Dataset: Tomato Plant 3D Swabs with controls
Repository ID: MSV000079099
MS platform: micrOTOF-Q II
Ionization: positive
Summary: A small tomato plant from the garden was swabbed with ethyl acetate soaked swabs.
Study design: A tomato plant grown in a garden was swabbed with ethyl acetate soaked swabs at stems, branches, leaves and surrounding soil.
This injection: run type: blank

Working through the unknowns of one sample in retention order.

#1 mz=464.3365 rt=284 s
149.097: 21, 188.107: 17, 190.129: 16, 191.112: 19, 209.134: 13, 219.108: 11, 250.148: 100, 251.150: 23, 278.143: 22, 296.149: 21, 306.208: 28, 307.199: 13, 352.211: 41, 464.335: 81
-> Best ion formula, uncertain: C27H46NO5+. A better scan would help confirm this. (p = 0.89).
Peak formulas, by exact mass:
  464.335 = precursor
  352.211 = C19H30NO5+
  306.208 = C18H28NO3+
  296.149 = C15H22NO5+
  278.143 = C15H20NO4+
  250.148 = C14H20NO3+
  209.134 = C16H17+
  188.107 = C12H14NO+
  149.097 = C10H13O+

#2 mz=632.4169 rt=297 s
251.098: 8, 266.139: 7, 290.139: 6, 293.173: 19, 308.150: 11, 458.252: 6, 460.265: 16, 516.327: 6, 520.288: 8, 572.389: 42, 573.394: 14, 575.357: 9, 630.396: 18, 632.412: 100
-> Best ion formula, uncertain: C34H59NNaO8+. This ion alone may not settle the call. (p = 0.75).
Peak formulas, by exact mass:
  632.412 = precursor
  575.357 = C31H52NaO8+
  572.389 = C32H55NNaO6+
  520.288 = C26H43NNaO8+
  516.327 = C28H47NNaO6+
  460.265 = C24H39NNaO6+
  458.252 = C24H37NNaO6+

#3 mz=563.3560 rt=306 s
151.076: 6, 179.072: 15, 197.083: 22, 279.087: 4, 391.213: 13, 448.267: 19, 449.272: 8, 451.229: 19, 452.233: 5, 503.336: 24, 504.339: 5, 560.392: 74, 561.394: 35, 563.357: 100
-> C30H52NaO8+; most likely C30H52O8 as [M+Na]+. No structure assigned.

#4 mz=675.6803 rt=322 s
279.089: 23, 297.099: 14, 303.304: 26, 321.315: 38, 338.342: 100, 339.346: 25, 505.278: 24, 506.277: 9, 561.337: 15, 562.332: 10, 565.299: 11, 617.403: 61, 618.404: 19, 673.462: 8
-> Best ion formula, uncertain: C44H87N2O2+. This ion alone may not settle the call.

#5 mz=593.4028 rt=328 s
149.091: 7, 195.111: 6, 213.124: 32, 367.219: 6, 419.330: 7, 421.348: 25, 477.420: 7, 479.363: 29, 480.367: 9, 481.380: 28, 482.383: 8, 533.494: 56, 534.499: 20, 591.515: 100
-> Best ion formula, uncertain: C32H58NaO8+. A better scan would help confirm this.
